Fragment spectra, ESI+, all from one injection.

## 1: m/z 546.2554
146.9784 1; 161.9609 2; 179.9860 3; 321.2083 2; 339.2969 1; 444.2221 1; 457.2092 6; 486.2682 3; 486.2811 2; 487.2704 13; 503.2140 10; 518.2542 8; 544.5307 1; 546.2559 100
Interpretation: Unassigned. Observed at 116 s.

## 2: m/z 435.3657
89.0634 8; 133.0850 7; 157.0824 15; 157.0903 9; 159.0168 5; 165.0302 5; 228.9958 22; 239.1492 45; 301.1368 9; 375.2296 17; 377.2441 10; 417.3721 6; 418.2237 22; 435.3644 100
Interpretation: Tentative composition C24H51O6+. A better scan would help confirm this. Observed at 154 s.

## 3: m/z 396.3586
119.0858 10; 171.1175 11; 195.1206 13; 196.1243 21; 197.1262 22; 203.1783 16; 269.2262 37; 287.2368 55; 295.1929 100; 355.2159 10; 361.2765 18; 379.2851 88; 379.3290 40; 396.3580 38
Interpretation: Low-mass fragments fit 119.0858 C9H11+. Observed at 131 s.

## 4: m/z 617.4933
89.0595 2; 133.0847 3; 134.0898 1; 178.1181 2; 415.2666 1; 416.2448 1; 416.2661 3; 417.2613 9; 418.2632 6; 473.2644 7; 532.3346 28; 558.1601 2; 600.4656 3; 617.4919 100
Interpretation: Neutral losses: NH3 to 600.4656. Low-mass fragments fit 89.0595 C4H9O2+. Observed at 120 s.

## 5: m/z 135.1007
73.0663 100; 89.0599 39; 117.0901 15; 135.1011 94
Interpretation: Neutral losses: H2O to 117.0901. Low-mass fragments fit 89.0599 C4H9O2+. Often a marker: 89.0599 (polyethylene glycol unit); isomers are possible. Observed at 150 s.

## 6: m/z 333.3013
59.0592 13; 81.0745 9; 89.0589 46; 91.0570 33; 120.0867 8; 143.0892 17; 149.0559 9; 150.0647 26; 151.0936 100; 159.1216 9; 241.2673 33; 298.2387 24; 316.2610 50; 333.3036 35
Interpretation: Composition C19H41O4+; not identified further. A better scan would help confirm this. Observed at 136 s.

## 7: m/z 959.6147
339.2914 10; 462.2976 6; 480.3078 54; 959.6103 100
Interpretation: Tentative composition C46H93N2O14P2+. Confidence 0.77. Observed at 112 s.

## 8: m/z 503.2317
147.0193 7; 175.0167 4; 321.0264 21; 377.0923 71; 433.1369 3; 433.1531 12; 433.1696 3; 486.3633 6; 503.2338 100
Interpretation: Tentative formulas, best first: C24H41O7P2+, score 0.63. The first would be C24H40O7P2 as [M+H]+. Under C24H41O7P2+: assigned ions: 433.1696 C23H31O4P2+, 433.1531 C19H31O7P2+, 377.0923 C15H23O7P2+, 321.0264 C11H15O7P2+, 147.0193 C5H8O3P+. Observed at 151 s.

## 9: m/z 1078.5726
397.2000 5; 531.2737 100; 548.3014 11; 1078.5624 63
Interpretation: Tentative composition C66H80NO12+. This ion alone may not settle the call. Some main peaks are unassigned, so the spectrum may be mixed. Observed at 163 s.

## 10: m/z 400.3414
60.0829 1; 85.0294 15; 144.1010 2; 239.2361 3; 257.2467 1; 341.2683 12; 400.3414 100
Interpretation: Composition C23H46NO4+; not identified further. Confidence 1.00. Observed at 103 s.
Peak formulas, by exact mass: 400.3414 C23H46NO4+ precursor | 341.2683 C20H37O4+ (C3H9N lost) | 239.2361 C16H31O+ | 144.1010 C7H14NO2+

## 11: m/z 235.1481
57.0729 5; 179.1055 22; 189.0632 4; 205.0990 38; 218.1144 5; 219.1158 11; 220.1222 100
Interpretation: Tentative composition C18H19+. May be an in-source fragment. Observed at 115 s.

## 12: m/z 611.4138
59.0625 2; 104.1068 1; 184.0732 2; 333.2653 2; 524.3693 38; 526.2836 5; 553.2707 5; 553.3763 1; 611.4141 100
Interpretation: Tentative composition C31H61N2NaO6P+. Observed at 152 s.

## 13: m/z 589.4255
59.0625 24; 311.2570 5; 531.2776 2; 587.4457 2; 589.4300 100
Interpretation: Tentative composition C30H62NaO9+. This ion alone may not settle the call. Observed at 145 s.

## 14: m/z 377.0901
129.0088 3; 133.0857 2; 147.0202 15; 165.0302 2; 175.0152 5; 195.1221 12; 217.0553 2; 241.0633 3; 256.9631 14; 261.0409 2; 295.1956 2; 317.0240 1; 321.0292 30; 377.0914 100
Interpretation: Likely iron adduct ion: FeC17H23NO5+. Confidence 0.82. Observed at 128 s.

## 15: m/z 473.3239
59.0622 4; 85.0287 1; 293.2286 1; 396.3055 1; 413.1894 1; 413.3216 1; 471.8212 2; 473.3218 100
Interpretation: Tentative composition C24H50KO6+. This ion alone may not settle the call. Observed at 156 s.

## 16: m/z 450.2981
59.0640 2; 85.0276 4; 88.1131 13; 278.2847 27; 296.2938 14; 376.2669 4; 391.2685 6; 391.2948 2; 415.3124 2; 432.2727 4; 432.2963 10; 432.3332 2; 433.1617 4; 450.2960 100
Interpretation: Tentative composition C22H45NO6P+. A better scan would help confirm this. Confidence 0.69. Observed at 110 s.
Peak formulas, by exact mass: 450.2960 C22H45NO6P+ precursor | 391.2948 C21H44O4P+ (CHNO2 lost) | 296.2938 C19H38NO+ | 278.2847 C19H36N+ | 85.0276 C4H5O2+

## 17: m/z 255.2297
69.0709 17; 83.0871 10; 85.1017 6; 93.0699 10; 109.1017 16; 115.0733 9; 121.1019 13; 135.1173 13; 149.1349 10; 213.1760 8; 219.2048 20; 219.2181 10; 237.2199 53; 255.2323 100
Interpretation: Not annotated. Observed at 130 s.

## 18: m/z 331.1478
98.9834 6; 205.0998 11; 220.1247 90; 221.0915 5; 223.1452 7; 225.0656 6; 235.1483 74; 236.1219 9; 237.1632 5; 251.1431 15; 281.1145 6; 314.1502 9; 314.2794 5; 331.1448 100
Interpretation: Tentative formulas, best first: C18H23N2O2S+, score 0.19. Observed at 145 s.

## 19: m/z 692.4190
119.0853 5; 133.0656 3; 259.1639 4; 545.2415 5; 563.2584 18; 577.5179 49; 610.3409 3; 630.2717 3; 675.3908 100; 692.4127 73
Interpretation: Neutral losses: NH3 to 675.3908. Low-mass fragments fit 119.0853 C9H11+. Observed at 156 s.

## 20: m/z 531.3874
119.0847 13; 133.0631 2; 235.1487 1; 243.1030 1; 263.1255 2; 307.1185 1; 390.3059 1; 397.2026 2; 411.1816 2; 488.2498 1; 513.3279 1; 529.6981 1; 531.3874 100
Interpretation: C27H56NaO8+; most likely C27H56O8 as [M+Na]+. No structure assigned. This ion alone may not settle the call. Confidence 0.85. Observed at 121 s.
Peak formulas, by exact mass: 531.3874 C27H56NaO8+ precursor | 119.0847 C9H11+

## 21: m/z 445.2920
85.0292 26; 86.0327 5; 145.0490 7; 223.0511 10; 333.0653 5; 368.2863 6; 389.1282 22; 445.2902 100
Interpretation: Tentative composition C22H46KO6+. This ion alone may not settle the call. Observed at 104 s.

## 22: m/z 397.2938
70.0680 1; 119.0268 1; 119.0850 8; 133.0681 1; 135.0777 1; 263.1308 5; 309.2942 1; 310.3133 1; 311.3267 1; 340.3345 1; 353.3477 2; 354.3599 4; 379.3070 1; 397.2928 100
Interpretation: Tentative composition C21H42NaO5+. This ion alone may not settle the call. Observed at 154 s.

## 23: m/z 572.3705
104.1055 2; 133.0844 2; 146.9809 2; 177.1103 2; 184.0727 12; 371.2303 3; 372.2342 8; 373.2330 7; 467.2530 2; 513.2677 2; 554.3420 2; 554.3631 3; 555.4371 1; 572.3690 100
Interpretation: Tentative composition C30H55NO7P+. A better scan would help confirm this. Observed at 111 s.

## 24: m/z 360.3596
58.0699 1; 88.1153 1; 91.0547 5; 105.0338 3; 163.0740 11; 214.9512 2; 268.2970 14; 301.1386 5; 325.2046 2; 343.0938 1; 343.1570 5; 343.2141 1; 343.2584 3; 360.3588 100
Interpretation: Low-mass fragments fit 91.0547 C7H7+. Often a marker: 91.0547 (benzyl or tropylium); isomers are possible. Observed at 156 s.

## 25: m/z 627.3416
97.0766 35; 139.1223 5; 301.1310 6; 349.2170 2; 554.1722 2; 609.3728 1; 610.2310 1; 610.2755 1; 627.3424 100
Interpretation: Low-mass fragments fit 139.1223 C8H15N2+, 97.0766 C5H9N2+. Observed at 134 s.

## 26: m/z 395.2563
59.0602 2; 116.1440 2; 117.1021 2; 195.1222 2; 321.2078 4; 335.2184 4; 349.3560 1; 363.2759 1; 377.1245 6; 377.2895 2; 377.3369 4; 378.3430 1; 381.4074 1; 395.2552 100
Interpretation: Low-mass fragments fit 117.1021 C5H13N2O+, 59.0602 C2H7N2+. Observed at 179 s.

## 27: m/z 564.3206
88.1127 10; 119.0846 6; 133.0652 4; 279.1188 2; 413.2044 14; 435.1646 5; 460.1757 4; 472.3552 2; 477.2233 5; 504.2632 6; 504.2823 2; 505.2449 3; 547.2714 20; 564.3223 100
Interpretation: Neutral losses: C3H9N to 505.2449. Low-mass fragments fit 119.0846 C9H11+, 88.1127 C5H14N+. Observed at 109 s.

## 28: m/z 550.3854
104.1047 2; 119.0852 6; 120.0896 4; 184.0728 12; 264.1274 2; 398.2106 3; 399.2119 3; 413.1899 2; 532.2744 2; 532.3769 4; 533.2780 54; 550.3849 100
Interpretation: Composition C28H57NO7P+; not identified further. Observed at 159 s.

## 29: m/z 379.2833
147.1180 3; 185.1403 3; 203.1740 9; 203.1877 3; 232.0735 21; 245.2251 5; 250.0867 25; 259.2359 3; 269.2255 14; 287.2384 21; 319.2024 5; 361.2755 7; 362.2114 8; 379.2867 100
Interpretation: Unassigned. Observed at 130 s.

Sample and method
Organism: Mus musculus
Material: sciatic nerve
Treatment: high-fat diet
Time: 24 weeks of age
Strain: C57BL/6
Study: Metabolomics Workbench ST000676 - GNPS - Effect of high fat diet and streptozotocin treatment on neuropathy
